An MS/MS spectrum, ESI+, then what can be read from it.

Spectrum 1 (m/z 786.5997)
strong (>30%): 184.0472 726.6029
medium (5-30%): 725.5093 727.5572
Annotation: Best ion formula, uncertain: C44H85NO8P+. A better scan would help confirm this. Some main peaks are unassigned, so the spectrum may be mixed. It comes off at 20.5 min.

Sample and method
Mass spectrometer: LTQ Velos ETD
Run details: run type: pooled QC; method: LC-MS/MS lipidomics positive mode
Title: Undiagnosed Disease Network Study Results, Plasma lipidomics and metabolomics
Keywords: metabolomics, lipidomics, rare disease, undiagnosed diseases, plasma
